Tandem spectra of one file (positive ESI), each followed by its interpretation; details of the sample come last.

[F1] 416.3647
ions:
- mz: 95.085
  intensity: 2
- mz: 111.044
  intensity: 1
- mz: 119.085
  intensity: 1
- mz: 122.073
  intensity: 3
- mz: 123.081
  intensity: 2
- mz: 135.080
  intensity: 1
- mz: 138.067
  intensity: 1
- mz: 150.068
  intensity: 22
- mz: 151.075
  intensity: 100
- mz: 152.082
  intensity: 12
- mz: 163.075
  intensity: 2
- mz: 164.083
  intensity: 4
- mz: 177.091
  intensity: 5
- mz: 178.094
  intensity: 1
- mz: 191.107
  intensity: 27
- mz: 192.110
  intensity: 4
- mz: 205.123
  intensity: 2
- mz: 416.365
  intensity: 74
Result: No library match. Formula candidates: C24H51NO2P+, score 0.08. Eluted at 6.8 min.

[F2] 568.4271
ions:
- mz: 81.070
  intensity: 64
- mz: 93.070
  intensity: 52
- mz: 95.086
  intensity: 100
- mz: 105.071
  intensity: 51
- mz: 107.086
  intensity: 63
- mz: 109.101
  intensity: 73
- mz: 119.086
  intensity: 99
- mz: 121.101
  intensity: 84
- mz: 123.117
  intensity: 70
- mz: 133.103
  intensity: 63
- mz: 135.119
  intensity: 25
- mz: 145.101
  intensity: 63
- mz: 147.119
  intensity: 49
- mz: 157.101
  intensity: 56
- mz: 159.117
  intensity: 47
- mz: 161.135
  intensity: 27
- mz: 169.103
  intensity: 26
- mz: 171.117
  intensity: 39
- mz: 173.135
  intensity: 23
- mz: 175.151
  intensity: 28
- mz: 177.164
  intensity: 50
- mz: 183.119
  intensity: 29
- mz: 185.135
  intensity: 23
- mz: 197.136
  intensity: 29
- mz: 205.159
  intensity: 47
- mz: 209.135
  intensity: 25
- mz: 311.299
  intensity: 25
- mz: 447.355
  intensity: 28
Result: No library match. No confident formula. By mass alone: 171.117 C13H15+, 159.117 C12H15+, 157.101 C12H13+, 145.101 C11H13+, 123.117 C9H15+, 121.101 C9H13+, 119.086 C9H11+, 109.101 C8H13+, 107.086 C8H11+, 95.086 C7H11+, 93.070 C7H9+, 81.070 C6H9+. Eluted at 6.9 min.

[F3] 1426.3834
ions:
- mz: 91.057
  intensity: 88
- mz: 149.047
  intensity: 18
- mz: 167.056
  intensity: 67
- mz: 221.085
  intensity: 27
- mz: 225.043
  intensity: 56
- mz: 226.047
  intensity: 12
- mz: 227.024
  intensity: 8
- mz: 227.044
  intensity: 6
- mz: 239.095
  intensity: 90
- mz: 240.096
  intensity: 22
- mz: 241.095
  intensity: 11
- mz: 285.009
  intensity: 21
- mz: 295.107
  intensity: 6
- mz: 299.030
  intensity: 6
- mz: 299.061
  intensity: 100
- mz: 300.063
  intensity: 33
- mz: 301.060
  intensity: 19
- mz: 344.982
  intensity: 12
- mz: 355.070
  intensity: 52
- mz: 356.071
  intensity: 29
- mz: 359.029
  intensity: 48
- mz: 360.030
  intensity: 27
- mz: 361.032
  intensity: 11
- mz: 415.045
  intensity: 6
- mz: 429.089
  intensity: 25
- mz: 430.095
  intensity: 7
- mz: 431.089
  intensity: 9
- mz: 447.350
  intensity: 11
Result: Likely siloxane background ion. Eluted at 6.9 min.

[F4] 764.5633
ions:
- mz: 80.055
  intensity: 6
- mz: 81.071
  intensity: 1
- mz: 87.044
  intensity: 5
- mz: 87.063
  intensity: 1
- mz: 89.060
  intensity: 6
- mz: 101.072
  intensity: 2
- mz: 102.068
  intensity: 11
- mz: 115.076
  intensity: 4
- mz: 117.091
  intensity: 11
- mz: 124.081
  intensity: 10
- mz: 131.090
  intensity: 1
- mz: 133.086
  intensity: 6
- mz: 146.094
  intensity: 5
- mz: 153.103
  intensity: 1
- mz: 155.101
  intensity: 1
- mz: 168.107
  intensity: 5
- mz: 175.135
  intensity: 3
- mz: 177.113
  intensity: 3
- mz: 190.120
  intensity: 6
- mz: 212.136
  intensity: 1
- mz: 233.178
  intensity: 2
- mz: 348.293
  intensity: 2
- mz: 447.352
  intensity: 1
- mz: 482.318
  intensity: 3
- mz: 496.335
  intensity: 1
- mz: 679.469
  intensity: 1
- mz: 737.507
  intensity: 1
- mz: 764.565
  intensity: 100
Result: A weak lead: HexCer 36:2;O3, C42H79NO9, [M+Na]+. A better scan would help confirm this. Eluted at 6.9 min.
Annotated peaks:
m/z 81.071 C6H9+
m/z 87.044 C4H7O2+
m/z 115.076 C6H11O2+
m/z 117.091 C6H13O2+
m/z 146.094 C8H13NNa+
m/z 175.135 C12H17N+•
m/z 190.120 C10H17NNaO+
m/z 233.178 C15H23NO+•
m/z 764.565 C42H79NNaO9+ (precursor)

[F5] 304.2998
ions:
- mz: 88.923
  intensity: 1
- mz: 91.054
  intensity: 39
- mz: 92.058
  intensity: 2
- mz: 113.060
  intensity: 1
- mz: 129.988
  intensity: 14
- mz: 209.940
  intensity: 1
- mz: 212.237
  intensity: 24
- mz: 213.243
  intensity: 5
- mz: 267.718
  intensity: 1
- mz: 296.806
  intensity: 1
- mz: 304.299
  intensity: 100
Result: Likely Benzododecinium, CCCCCCCCCCCC[N+](C)(C)Cc1ccccc1 or a close isomer (C21H38N, [M]+). Likely class: Benzene and substituted derivatives. A better scan would help confirm this. Eluted at 6.9 min.
Ranked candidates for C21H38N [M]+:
Benzododecinium, CCCCCCCCCCCC[N+](C)(C)Cc1ccccc1 (90%)
not listed (10%)
Annotated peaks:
m/z 91.054 C7H7+
m/z 212.237 C14H30N+ (loss of C7H8)
m/z 304.299 C21H38N+ (precursor)

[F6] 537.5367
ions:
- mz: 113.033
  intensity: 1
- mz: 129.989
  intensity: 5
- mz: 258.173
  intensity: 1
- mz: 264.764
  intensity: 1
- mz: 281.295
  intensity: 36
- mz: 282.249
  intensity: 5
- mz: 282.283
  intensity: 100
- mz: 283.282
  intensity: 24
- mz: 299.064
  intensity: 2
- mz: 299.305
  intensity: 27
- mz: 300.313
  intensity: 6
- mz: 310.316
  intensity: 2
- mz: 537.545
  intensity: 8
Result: Composition C34H69N2O2+; not identified further. A better scan would help confirm this. Some main peaks are unassigned, so the spectrum may be mixed. Eluted at 6.9 min.

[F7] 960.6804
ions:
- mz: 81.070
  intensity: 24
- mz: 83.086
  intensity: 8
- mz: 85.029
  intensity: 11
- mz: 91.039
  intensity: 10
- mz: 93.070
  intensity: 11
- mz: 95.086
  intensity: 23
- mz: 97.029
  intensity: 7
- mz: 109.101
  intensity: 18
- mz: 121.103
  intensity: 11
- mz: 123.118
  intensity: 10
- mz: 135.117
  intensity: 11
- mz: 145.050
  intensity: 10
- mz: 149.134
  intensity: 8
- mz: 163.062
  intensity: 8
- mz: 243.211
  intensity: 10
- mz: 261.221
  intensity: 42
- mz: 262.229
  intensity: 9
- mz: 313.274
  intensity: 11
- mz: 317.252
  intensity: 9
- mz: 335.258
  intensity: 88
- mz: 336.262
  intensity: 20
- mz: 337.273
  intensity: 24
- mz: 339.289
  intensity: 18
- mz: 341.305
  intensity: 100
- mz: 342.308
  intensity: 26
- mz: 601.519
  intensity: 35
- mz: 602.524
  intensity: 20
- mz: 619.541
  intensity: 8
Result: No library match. No confident formula. By mass alone: 135.117 C10H15+, 109.101 C8H13+, 95.086 C7H11+, 93.070 C7H9+, 91.039 C3H7O3+, 85.029 C4H5O2+, 83.086 C6H11+, 81.070 C6H9+. Eluted at 6.9 min.

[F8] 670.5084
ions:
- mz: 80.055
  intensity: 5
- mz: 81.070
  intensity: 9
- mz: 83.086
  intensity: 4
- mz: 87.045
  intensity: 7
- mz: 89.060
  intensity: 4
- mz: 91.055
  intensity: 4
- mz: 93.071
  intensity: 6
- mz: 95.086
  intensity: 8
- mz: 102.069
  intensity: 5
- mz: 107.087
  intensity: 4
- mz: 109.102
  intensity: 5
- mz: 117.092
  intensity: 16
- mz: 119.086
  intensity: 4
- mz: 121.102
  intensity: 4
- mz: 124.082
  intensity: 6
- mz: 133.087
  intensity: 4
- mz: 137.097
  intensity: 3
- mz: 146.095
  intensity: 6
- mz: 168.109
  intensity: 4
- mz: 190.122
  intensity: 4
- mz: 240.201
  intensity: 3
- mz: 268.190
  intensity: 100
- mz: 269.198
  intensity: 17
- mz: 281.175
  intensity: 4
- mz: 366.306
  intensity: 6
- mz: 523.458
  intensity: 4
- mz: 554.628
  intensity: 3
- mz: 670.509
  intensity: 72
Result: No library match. No confident formula. By mass alone: 95.086 C7H11+, 93.071 C7H9+, 87.045 C4H7O2+, 81.070 C6H9+. Eluted at 6.9 min.

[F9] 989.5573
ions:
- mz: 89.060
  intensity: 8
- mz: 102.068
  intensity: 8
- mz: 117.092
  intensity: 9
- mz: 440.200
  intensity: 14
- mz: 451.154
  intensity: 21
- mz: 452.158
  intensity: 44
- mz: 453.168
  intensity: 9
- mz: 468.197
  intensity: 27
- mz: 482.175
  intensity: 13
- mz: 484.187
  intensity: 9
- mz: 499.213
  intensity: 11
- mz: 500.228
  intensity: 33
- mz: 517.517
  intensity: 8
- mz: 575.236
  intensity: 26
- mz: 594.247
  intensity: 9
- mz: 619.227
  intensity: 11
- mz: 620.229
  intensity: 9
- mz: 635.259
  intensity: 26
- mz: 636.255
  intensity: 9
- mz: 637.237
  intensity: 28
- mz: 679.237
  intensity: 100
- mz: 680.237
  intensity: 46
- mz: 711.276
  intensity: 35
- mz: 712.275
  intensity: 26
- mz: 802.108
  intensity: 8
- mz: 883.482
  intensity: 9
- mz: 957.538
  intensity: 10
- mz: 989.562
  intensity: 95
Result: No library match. No confident formula. By mass alone: 117.092 C6H13O2+, 89.060 C4H9O2+. Eluted at 6.9 min.

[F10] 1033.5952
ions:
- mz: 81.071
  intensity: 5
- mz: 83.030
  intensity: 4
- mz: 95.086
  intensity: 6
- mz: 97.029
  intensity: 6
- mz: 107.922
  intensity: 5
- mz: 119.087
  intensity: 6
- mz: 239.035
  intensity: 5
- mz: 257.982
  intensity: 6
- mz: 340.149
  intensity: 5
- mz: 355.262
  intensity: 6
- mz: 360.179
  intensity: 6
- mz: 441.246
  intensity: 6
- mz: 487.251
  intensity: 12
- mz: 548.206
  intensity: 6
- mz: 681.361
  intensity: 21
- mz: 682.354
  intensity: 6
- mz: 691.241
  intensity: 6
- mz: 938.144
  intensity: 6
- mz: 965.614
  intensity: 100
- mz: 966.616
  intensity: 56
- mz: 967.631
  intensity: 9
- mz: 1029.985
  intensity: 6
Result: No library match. No confident formula. By mass alone: 97.029 C5H5O2+, 95.086 C7H11+. Eluted at 7.0 min.

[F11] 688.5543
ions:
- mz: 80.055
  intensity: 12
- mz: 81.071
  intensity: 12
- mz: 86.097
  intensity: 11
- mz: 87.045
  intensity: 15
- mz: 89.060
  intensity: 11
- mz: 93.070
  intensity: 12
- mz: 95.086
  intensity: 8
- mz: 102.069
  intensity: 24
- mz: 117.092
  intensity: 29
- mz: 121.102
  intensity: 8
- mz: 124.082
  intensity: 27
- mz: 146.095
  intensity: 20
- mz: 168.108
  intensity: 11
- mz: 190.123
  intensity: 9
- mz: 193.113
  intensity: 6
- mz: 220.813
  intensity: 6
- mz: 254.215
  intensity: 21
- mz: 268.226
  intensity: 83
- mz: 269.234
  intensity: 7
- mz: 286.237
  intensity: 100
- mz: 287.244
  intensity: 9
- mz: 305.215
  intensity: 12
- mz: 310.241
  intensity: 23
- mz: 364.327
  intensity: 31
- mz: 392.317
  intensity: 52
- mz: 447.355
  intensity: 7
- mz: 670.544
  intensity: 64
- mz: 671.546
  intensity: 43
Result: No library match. No confident formula. Neutral losses: H2O to 670.544. By mass alone: 95.086 C7H11+, 93.070 C7H9+, 89.060 C4H9O2+, 87.045 C4H7O2+, 86.097 C5H12N+, 81.071 C6H9+. Eluted at 7.0 min.

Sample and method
Species: Zea mays with Bacillus subtilis
Mass spectrometer: Q-Exactive
Preparation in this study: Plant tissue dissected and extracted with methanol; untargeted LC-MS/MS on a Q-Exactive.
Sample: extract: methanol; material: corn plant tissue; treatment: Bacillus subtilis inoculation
Study: Corn-Bacillus Interaction V
Tags: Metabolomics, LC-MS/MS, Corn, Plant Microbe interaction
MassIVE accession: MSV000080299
